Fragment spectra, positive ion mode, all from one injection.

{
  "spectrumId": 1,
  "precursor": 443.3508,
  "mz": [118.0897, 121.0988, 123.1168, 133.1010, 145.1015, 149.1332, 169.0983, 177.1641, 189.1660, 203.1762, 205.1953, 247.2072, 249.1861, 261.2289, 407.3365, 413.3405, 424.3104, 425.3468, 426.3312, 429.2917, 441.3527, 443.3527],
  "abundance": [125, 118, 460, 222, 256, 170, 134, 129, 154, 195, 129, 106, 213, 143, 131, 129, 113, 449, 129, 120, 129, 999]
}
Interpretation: Composition C29H47O3+; not identified further. RT 6.7 min.

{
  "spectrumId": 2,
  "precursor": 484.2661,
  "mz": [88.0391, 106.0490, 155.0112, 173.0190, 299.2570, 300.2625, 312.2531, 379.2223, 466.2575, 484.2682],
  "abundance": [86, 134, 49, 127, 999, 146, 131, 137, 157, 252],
  "ion": ["C3H6NO2+", "C3H8NO3+", "", "", "C18H35O3+", "", "C18H34NO3+", "C18H36O6P+", "", "C21H43NO9P+ (precursor)"]
}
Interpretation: Tentatively the lipid LPS 15:0 (C21H42NO9P, [M+H]+). RT 6.8 min.

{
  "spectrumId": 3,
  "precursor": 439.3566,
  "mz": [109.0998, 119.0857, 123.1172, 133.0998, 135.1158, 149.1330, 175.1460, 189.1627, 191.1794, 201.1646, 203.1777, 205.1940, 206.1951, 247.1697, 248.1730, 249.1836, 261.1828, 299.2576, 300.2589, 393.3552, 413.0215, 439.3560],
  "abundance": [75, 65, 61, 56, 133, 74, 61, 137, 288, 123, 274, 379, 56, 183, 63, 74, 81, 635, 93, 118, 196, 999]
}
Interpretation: Composition C30H47O2+; not identified further. This scan alone may not settle the call. RT 6.8 min.

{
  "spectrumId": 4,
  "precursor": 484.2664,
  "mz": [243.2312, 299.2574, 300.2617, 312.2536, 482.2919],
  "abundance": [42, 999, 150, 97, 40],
  "ion": ["C15H31O2+", "C18H35O3+", "", "C18H34NO3+", ""]
}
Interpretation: Ion formula probably C21H43NO9P+. Class: Glycerophospholipids. RT 6.7 min.

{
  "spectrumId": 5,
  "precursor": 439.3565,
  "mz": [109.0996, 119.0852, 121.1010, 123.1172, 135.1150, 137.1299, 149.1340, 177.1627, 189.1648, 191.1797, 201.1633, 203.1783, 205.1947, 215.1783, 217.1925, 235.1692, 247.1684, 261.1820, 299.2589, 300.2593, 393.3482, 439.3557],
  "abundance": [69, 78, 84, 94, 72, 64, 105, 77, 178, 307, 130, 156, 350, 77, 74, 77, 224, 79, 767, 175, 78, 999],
  "ion": ["", "C9H11+", "C9H13+", "C9H15+", "", "", "", "C13H21+", "", "C14H23+", "C15H21+", "C15H23+", "C15H25+", "C16H23+", "", "C15H23O2+", "C16H23O2+", "", "", "", "", "C30H47O2+ (precursor)"]
}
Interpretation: Composition C30H47O2+; not identified further. RT 6.8 min.
Chance of each structure: 10% Oleanolic acid, CC1(C)CCC2(C(=O)O)CCC3(C)C(=CCC4C5(C)CCC(O)C(C)(C)C5CCC43C)C2C1 as [M+H-H2O]+; 7% CC1(C)CCC2(C(=O)O)CCC3(C)C(=CCC4C5(C)CC=CC(C)(C)C5CCC43C)C2C1 as [M+H]+; 6% Ursolic acid, CC1CCC2(C(=O)O)CCC3(C)C(=CCC4C5(C)CCC(O)C(C)(C)C5CCC43C)C2C1C as [M+H-H2O]+; 4% Ursolic acid (Malol), CC1CC(C(=O)O)C2CCC3(C)C(=CCC4C5(C)CCC(O)C(C)(C)C5CCC43C)C2C1C as [M+H-H2O]+; 3% Dulcioic acid, CC1C(C(=O)O)CCC2(C)CCC3(C)C(=CCC4C5(C)CCC(O)C(C)(C)C5CCC43C)C12 as [M+H-H2O]+; 70% something else

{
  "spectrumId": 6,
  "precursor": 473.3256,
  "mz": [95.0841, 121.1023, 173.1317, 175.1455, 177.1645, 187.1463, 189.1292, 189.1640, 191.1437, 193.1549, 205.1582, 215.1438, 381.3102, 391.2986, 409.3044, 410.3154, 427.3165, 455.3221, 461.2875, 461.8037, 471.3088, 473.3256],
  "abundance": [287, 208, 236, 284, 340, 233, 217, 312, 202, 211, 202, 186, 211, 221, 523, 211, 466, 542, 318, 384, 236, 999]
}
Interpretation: Ion formula probably C29H45O5+. RT 6.7 min.

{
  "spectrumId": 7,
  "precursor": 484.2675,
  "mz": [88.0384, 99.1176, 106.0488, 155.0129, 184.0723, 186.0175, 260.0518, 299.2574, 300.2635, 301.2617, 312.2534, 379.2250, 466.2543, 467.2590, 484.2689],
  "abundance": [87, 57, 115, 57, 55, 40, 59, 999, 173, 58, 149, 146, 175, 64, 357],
  "ion": ["C3H6NO2+", "", "C3H8NO3+", "", "C5H15NO4P+", "", "C6H15NO8P+", "C18H35O3+", "", "", "C18H34NO3+", "C18H36O6P+", "C21H41NO8P+ (H2O lost)", "", "C21H43NO9P+ (precursor)"]
}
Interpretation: Tentatively the lipid LPS 15:0 (C21H42NO9P, [M+H]+). RT 6.9 min.

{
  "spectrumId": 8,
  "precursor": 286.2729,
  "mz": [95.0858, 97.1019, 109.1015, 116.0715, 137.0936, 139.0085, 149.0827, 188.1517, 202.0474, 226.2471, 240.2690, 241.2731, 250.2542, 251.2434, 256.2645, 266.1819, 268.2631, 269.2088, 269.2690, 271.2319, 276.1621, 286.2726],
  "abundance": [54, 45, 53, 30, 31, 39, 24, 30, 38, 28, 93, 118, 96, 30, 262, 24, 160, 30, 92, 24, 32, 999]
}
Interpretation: Ion C17H36NO2+, likely [M+H]+ of C17H35NO2; structure open. RT 6.8 min.

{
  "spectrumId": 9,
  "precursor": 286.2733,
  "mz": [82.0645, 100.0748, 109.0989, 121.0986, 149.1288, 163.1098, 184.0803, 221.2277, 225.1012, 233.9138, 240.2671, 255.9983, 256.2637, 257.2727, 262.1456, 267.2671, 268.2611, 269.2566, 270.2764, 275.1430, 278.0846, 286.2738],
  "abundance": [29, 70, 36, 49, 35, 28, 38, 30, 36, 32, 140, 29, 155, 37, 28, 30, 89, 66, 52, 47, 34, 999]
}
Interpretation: Composition C17H36NO2+; not identified further. RT 6.8 min.

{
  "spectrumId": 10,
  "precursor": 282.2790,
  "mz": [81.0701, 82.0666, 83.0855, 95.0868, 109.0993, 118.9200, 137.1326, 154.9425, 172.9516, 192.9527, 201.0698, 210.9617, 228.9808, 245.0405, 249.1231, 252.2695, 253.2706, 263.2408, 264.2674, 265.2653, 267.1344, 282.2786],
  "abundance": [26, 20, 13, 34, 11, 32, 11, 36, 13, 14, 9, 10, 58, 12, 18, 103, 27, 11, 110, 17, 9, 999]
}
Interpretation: Composition C18H36NO+; not identified further. RT 6.9 min.

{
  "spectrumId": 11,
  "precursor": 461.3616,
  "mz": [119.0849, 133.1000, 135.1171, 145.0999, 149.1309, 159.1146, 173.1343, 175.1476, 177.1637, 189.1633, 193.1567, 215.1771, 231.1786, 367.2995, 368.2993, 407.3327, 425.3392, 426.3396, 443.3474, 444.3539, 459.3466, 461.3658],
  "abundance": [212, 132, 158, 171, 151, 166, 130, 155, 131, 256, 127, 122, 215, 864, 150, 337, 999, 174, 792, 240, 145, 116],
  "ion": ["C9H11+", "C10H13+", "C10H15+", "C11H13+", "", "", "", "C13H19+", "C13H21+", "C14H21+", "", "", "", "C26H39O+ (C3H10O3 lost)", "", "", "C29H45O2+ (2 H2O lost)", "", "", "", "", "C29H49O4+ (precursor)"]
}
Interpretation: Ion formula probably C29H49O4+. This scan alone may not settle the call. RT 6.6 min.

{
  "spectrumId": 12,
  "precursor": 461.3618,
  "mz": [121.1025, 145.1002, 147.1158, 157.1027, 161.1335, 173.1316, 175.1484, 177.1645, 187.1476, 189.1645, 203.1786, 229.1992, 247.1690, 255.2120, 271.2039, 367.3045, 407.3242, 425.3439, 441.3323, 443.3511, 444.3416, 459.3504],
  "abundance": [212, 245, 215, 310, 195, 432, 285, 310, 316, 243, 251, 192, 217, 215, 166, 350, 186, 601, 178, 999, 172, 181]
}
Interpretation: Composition C29H49O4+; not identified further. RT 6.7 min.

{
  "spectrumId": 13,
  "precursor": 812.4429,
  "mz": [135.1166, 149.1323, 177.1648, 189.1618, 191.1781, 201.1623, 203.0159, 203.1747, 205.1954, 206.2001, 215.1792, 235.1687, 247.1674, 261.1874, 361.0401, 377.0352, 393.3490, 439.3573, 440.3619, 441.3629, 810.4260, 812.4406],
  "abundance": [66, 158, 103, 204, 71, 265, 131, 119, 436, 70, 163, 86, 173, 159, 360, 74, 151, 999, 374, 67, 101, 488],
  "ion": ["C10H15+", "C11H17+", "", "", "C14H23+", "C15H21+", "", "", "C15H25+", "", "C16H23+", "C15H23O2+", "C16H23O2+", "", "C13H13O12+", "C13H13O13+", "C29H45+", "C30H47O2+", "", "", "", "C41H66NO15+ (precursor)"]
}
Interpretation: Ion C41H66NO15+, likely [M+NH4]+ of C41H62O15; structure open. Class: Prenol lipids. RT 6.8 min.
Chance of each structure for C41H62O15 [M+NH4]+: 48% Betavulgaroside IV, CC1(C)CCC2(C(=O)O)CCC3(C)C(=CCC4C5(C)CCC(OC6OC(C(=O)O)C(O)C(OC(OCC(=O)O)C(O)C(=O)O)C6O)C(C)(C)C5CCC43C)C2C1; 9% CC1C(OC2OC(C(=O)O)C(O)C(O)C2OC2OC(C(=O)O)C(O)C(O)C2O)CCC2(C)C1CCC1(C)C2CC=C2C3CC(C)(C(=O)O)CCC3(C)CCC21C; 43% something else

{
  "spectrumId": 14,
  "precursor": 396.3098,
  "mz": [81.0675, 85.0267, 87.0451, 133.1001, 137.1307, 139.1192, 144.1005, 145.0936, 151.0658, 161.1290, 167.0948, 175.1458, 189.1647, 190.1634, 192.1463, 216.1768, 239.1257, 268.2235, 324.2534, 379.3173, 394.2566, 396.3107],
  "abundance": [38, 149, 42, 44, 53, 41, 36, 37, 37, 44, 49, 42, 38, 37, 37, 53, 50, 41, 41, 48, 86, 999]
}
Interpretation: Ion formula probably C23H42NO4+. RT 6.8 min.

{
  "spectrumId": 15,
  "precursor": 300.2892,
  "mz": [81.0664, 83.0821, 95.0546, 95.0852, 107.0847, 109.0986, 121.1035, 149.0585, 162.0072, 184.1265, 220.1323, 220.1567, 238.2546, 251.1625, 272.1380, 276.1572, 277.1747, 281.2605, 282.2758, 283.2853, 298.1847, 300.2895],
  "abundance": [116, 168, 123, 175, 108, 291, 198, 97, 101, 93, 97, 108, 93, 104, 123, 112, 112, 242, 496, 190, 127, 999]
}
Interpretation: Composition C18H38NO2+; not identified further. RT 6.6 min.

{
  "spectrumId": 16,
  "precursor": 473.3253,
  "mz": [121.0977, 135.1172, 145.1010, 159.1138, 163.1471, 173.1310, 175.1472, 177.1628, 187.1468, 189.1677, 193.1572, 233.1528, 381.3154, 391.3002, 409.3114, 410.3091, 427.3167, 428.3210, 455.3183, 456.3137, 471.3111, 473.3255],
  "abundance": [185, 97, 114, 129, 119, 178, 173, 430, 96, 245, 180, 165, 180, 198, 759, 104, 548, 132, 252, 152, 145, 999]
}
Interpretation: Ion formula probably C29H45O5+. This scan alone may not settle the call. RT 6.7 min.

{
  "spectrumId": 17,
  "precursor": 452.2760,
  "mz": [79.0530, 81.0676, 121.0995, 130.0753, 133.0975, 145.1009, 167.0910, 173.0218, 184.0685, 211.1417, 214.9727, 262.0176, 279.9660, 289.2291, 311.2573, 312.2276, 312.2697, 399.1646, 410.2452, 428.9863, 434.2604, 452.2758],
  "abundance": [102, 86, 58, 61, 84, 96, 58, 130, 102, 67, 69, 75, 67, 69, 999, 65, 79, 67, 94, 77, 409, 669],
  "ion": ["C6H7+", "", "", "", "", "C11H13+", "", "", "", "", "", "", "", "", "C19H35O3+", "C14H35NO4P+", "", "", "", "", "", "C21H43NO7P+ (precursor)"]
}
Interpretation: Ion formula probably C21H43NO7P+. Class: Glycerophospholipids. RT 6.9 min.

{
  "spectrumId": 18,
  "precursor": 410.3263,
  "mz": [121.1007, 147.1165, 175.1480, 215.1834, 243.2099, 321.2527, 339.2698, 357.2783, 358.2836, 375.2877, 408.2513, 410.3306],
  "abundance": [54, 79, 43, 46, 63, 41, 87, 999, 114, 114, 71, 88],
  "ion": ["C9H13+", "C11H15+", "C13H19+", "", "", "", "", "C24H37O2+ (2 H2O + NH3 lost)", "", "C24H39O3+ (H2O + NH3 lost)", "", ""]
}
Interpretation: [M+NH4]+ of C24H40O4; a weak lead is ChenoDeoxyCholic acid, CC(CCC(=O)O)C1CCC2C3C(O)CC4CC(O)CCC4(C)C3CCC12C or something close to it. Class: Steroids and steroid derivatives. This scan alone may not settle the call. RT 6.7 min.
Chance of each structure for C24H40O4 [M+NH4]+: 9% ChenoDeoxyCholic acid, CC(CCC(=O)O)C1CCC2C3C(O)CC4CC(O)CCC4(C)C3CCC12C; 6% Hyodeoxycholic acid, CC(CCC(=O)O)C1CCC2C3CC(O)C4CC(O)CCC4(C)C3CCC12C; 4% Deoxycholic acid, CC(CCC(=O)O)C1CCC2C3CCC4CC(O)CCC4(C)C3CC(O)C12C; 81% something else

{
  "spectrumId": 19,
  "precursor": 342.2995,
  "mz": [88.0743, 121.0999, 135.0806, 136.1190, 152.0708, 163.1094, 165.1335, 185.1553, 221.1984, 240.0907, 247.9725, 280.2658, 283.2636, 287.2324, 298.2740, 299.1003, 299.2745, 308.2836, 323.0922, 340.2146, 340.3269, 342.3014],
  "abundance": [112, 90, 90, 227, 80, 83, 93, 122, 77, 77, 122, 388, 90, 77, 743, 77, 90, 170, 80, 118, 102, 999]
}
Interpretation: Small ions: 135.0806 C9H11O+. Formula: undetermined. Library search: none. RT 6.8 min.

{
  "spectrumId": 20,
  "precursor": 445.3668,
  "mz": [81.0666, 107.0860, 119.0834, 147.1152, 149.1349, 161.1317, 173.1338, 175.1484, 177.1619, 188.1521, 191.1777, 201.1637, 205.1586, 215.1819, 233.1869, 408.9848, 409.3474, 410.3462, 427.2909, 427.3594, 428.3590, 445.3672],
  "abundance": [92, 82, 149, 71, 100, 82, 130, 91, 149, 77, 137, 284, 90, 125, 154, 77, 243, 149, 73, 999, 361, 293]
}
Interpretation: Ion formula probably C29H49O3+. This scan alone may not settle the call. RT 6.8 min.

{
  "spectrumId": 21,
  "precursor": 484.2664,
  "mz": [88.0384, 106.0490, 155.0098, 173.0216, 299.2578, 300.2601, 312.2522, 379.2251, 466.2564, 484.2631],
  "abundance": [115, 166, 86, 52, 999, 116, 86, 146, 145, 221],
  "ion": ["C3H6NO2+", "C3H8NO3+", "C3H8O5P+", "", "C18H35O3+", "", "C18H34NO3+", "C18H36O6P+", "C21H41NO8P+ (H2O lost)", "C21H43NO9P+ (precursor)"]
}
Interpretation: Tentatively the lipid LPS 15:0 (C21H42NO9P, [M+H]+). RT 6.9 min.

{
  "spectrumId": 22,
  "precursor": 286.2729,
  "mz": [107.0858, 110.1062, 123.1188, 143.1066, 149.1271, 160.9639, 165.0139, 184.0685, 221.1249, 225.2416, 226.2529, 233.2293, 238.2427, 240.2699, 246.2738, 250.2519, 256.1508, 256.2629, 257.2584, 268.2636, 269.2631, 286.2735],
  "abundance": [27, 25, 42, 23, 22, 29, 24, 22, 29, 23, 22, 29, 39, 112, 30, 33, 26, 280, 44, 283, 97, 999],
  "ion": ["C8H11+", "", "", "C8H15O2+", "", "", "", "", "", "", "C15H32N+ (C2H4O2 lost)", "", "", "", "", "C17H32N+ (2 H2O lost)", "", "C16H34NO+ (CH2O lost)", "", "C17H34NO+ (H2O lost)", "", "C17H36NO2+ (precursor)"]
}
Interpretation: Ion C17H36NO2+, likely [M+H]+ of C17H35NO2; structure open. RT 6.8 min.

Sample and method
Sample origin: Mus musculus
MS platform: maXis
Health: autism spectrum disorder model
Data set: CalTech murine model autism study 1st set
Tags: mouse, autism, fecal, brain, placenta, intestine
